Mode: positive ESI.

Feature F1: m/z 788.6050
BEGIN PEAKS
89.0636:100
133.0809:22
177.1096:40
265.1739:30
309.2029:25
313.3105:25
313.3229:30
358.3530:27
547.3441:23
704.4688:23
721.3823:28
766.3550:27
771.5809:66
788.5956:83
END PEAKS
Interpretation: The ion is C40H86NO13+. A better scan would help confirm this. Retention time: 739 s.

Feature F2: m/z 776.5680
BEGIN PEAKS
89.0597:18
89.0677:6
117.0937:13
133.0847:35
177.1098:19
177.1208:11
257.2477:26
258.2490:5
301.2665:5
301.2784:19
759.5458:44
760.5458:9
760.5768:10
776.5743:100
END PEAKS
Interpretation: The ion is C38H82NO14+. A better scan would help confirm this. Retention time: 636 s.
Assigned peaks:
776.5743 precursor
760.5458 C37H78NO14+ loss of CH4
759.5458 C38H79O14+ loss of NH3
257.2477 C16H33O2+
133.0847 C6H13O3+
89.0597 C4H9O2+

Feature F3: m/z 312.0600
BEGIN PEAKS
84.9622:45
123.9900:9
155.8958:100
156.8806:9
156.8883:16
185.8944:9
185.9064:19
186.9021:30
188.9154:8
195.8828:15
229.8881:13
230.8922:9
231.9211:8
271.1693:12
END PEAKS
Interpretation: Likely inorganic or metal-containing ion. Retention time: 993 s.

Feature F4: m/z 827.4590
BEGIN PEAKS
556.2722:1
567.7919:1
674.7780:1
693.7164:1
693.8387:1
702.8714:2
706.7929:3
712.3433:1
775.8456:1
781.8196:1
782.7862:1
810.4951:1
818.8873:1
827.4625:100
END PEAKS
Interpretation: Best ion formula, uncertain: C37H72NaO18+. This ion alone may not settle the call. Retention time: 386 s.

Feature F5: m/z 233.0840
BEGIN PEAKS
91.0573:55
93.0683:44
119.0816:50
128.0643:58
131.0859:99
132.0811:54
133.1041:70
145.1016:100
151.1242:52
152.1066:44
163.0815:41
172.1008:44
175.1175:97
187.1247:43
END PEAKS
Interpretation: Likely formula C10H16O4S ([M+H]+, ion C10H17O4S+). Retention time: 345 s.

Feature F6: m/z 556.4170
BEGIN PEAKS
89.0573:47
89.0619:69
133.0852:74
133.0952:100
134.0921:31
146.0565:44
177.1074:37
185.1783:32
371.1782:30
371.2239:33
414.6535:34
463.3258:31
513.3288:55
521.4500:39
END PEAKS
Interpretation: Best ion formula, uncertain: C31H58NO7+. A better scan would help confirm this. Retention time: 610 s.

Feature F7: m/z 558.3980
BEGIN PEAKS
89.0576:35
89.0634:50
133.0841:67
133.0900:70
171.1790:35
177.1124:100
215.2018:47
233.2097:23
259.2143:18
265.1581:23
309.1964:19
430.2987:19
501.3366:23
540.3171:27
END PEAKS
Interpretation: Best ion formula, uncertain: C30H56NO8+. A better scan would help confirm this. Retention time: 543 s.

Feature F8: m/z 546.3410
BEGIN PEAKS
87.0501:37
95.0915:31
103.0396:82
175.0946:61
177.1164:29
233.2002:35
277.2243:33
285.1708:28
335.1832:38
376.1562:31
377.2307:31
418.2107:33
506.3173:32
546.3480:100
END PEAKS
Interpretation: Best ion formula, uncertain: C31H48NO7+. A better scan would help confirm this. Retention time: 576 s.

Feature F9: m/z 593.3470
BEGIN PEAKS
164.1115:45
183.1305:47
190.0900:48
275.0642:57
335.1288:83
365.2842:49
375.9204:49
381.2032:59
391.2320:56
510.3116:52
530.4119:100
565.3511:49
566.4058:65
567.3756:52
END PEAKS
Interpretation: Best ion formula, uncertain: C31H54KO8+. This ion alone may not settle the call. Retention time: 574 s.

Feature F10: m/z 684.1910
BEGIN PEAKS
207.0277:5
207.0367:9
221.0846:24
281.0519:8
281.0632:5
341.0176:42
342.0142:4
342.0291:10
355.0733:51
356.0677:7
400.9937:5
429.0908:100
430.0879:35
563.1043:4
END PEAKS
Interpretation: Likely siloxane background ion. Retention time: 863 s.

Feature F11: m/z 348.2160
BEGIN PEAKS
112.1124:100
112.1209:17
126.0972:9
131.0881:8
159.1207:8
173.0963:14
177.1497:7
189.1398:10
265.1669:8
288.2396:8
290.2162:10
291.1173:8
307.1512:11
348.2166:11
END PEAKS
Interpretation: Best ion formula, uncertain: C20H30NO4+. Retention time: 323 s.
Assigned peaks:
348.2166 precursor
177.1497 C9H21O3+ loss of C11H9NO
173.0963 C12H13O+ loss of C8H17NO3
112.1124 C7H14N+

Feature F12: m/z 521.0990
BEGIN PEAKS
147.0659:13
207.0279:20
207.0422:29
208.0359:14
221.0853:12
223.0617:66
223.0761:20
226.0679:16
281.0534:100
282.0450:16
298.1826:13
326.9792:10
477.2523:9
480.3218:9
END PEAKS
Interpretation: Likely siloxane background ion. A better scan would help confirm this. Retention time: 785 s.

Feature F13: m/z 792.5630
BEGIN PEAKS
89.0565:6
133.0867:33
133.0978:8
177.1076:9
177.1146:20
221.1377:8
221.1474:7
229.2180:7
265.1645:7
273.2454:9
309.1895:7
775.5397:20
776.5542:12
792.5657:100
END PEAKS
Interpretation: Best ion formula, uncertain: C38H82NO15+. Retention time: 579 s.
Assigned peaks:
792.5657 precursor
775.5397 C38H79O15+ loss of NH3
309.1895 C14H29O7+
265.1645 C12H25O6+
229.2180 C14H29O2+
221.1377 C10H21O5+
133.0867 C6H13O3+

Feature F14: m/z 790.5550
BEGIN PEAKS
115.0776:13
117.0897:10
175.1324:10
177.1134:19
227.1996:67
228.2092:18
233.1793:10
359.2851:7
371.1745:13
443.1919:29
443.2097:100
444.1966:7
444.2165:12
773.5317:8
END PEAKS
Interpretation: Best ion formula, uncertain: C38H80NO15+. A better scan would help confirm this. Retention time: 606 s.

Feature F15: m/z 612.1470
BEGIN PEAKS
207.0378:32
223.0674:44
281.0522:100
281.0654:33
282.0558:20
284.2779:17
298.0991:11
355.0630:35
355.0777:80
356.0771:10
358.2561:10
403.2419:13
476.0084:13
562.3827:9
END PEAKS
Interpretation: Likely siloxane background ion. A better scan would help confirm this. Retention time: 817 s.

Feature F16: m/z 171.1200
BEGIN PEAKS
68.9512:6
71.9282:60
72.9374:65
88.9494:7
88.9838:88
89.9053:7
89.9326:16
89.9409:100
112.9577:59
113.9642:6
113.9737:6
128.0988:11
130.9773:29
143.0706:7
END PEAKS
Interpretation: Likely inorganic or metal-containing ion. Retention time: 999 s.

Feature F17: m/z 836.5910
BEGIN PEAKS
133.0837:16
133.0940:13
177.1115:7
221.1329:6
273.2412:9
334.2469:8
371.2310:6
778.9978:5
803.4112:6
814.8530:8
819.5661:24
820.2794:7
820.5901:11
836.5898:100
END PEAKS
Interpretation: The ion is C40H86NO16+. A better scan would help confirm this. Retention time: 581 s.

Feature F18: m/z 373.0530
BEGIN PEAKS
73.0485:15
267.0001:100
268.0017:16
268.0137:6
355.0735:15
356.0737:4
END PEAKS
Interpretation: Likely siloxane background ion. Retention time: 669 s.

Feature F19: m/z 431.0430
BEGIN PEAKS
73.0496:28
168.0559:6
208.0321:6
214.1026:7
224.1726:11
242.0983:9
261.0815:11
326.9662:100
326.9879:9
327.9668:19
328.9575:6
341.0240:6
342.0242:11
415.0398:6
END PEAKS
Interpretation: Likely inorganic or metal-containing ion. A better scan would help confirm this. Retention time: 879 s.

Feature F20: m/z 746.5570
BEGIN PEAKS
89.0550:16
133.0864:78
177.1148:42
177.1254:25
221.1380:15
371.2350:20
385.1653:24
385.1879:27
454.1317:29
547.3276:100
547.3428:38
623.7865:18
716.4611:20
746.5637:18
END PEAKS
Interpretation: Best ion formula, uncertain: C37H80NO13+. This spectrum alone may not be enough to confirm it. Retention time: 656 s.
Assigned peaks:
746.5637 precursor
547.3276 C24H51O13+ loss of C13H29N
385.1879 C19H29O8+
371.2350 C27H31O+
221.1380 C10H21O5+
133.0864 C6H13O3+

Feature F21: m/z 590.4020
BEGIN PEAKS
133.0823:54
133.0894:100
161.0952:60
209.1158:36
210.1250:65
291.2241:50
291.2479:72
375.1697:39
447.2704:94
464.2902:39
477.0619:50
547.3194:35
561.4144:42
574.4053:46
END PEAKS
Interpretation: Best ion formula, uncertain: C34H56NO7+. A better scan would help confirm this. Retention time: 624 s.

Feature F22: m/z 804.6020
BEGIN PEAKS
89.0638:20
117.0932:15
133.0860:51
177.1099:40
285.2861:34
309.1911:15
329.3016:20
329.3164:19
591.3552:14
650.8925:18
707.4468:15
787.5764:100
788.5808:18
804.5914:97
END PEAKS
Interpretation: Best ion formula, uncertain: C40H86NO14+. A better scan would help confirm this. Retention time: 690 s.

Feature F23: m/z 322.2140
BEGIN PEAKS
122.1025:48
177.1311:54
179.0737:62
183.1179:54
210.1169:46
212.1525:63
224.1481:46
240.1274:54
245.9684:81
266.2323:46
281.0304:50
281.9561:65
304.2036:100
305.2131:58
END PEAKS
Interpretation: Likely siloxane background ion. A better scan would help confirm this. Retention time: 748 s.

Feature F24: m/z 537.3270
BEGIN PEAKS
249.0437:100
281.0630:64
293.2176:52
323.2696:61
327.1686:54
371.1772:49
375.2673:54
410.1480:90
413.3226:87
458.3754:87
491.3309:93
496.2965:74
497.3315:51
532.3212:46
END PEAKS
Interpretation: Likely siloxane background ion. A better scan would help confirm this. Retention time: 777 s.

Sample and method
Source given for the study: cover crops
Preparation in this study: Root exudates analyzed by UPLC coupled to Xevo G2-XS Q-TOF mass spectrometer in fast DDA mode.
Material: root exudate
Title: CoverCrop RootExudates LCMS/MS DDA
Accession: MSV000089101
